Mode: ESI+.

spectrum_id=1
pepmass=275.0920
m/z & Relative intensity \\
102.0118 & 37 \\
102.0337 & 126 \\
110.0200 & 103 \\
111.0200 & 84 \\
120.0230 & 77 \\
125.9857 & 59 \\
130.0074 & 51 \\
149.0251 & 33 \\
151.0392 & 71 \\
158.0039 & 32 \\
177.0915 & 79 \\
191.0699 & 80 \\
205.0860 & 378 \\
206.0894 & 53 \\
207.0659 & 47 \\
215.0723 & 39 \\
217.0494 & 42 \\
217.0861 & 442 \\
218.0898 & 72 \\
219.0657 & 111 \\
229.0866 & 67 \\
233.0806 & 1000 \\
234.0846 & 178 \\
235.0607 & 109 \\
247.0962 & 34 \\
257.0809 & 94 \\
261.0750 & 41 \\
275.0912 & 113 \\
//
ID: Tentative composition C15H15O5+. (p = 0.51). Retention 4.9 min.
Peak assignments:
- 275.0912 = C15H15O5+ precursor
- 261.0750 = C14H13O5+
- 257.0809 = C15H13O4+
- 235.0607 = C12H11O5+
- 233.0806 = C13H13O4+
- 229.0866 = C14H13O3+
- 219.0657 = C12H11O4+
- 217.0861 = C13H13O3+
- 217.0494 = C12H9O4+
- 207.0659 = C11H11O4+
- 205.0860 = C12H13O3+
- 191.0699 = C11H11O3+
- 177.0915 = C11H13O2+
- 151.0392 = C8H7O3+

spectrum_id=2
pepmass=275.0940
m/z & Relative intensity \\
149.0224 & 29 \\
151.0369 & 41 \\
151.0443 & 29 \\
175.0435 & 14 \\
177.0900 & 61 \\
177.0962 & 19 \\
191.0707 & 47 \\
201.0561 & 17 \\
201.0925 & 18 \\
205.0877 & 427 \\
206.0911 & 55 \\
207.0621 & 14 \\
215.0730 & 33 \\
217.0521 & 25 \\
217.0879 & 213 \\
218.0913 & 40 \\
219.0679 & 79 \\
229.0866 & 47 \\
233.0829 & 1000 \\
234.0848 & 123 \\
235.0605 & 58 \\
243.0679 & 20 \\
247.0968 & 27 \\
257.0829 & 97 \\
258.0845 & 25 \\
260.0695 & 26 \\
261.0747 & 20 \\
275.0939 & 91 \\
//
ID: Tentative composition C15H15O5+. Retention 4.9 min.

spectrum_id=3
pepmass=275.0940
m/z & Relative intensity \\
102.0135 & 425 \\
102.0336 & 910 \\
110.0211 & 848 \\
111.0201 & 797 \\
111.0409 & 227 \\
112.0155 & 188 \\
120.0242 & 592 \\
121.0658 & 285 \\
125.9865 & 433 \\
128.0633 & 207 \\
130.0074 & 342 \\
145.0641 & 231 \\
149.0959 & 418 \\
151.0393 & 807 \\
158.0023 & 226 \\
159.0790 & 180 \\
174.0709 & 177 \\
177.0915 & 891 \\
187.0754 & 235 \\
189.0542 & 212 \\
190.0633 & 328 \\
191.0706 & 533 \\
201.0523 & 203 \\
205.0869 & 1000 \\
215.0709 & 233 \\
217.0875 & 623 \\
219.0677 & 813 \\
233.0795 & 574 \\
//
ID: Tentative composition C15H15O5+. Retention 5.0 min.

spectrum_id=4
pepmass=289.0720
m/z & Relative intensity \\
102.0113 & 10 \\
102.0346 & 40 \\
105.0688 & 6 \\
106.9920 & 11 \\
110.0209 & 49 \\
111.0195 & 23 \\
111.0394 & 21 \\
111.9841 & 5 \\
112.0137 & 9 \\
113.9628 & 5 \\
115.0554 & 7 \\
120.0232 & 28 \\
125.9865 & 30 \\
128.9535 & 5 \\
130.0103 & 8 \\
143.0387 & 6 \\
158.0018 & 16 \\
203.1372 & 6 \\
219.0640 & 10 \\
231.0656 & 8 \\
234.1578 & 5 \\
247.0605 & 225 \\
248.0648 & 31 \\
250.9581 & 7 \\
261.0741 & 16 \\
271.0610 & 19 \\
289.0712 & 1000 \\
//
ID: Ion C15H13O6+, likely [M+H]+ of C15H12O6; structure open. This scan alone may not settle the call. (p = 0.87). Retention 4.9 min.
Peak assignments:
- 289.0712 = C15H13O6+ precursor
- 271.0610 = C15H11O5+
- 247.0605 = C13H11O5+

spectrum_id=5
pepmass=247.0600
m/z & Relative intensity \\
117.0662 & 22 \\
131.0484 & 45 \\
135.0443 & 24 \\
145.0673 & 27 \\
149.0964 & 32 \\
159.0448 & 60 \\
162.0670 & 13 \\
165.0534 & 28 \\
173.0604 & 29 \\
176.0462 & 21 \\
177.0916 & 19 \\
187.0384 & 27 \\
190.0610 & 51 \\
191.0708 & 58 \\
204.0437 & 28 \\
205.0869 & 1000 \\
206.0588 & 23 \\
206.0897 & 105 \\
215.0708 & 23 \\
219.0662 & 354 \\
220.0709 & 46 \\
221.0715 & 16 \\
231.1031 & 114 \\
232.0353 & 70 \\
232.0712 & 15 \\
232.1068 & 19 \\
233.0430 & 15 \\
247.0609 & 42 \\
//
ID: Tentative composition C13H11O5+. This scan alone may not settle the call. Much of the strong signal is not assigned to this ion. Retention 5.0 min.

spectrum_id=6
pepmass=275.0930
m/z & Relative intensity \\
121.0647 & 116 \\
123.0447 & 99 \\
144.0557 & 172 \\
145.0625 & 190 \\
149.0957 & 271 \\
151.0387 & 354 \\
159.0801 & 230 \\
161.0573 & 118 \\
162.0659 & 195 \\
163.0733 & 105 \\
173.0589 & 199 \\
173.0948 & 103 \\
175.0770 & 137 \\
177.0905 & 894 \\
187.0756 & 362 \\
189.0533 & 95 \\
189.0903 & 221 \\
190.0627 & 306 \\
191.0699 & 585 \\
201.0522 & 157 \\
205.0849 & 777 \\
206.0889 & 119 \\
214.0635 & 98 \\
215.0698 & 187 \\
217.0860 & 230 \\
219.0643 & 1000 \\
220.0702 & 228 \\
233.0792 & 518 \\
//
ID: Tentative composition C15H15O5+. (p = 0.60). Retention 5.0 min.
Peak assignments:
- 219.0643 = C12H11O4+
- 217.0860 = C13H13O3+
- 215.0698 = C13H11O3+
- 191.0699 = C11H11O3+
- 190.0627 = C11H10O3+•
- 189.0903 = C12H13O2+
- 187.0756 = C12H11O2+
- 177.0905 = C11H13O2+
- 173.0589 = C11H9O2+
- 159.0801 = C11H11O+
- 151.0387 = C8H7O3+
- 123.0447 = C7H7O2+
- 121.0647 = C8H9O+

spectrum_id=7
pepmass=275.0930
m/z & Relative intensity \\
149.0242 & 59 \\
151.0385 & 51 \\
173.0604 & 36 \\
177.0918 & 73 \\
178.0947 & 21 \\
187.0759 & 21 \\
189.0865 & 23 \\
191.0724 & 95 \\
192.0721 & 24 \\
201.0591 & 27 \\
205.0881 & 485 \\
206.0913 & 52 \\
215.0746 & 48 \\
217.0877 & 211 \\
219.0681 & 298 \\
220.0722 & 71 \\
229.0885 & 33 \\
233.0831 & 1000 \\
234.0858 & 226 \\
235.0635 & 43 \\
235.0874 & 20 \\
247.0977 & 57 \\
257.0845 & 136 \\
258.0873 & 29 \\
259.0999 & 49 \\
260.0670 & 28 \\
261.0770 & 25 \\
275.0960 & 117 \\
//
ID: Tentative composition C15H15O5+. Retention 5.0 min.

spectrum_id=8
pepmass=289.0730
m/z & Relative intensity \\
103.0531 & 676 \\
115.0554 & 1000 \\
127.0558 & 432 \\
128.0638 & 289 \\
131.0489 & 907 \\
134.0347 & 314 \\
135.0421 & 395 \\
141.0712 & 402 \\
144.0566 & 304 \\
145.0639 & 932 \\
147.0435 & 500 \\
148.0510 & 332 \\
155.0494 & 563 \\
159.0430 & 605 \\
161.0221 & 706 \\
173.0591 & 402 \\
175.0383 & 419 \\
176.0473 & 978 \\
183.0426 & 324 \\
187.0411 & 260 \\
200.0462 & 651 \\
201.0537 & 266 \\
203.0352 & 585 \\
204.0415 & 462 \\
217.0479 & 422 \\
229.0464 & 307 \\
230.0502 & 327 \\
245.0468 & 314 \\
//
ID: Ion C15H13O6+, likely [M+H]+ of C15H12O6; structure open. Retention 5.0 min.

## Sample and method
Species named by the depositors: Fungus from Brazilian amazon
MS platform: Xevo G2-S QTof
Method: Xevo G2-S QTof
Setting: Brazilian Amazon
Project: Metabolomic of Fungus from Brazilian amazon
Repository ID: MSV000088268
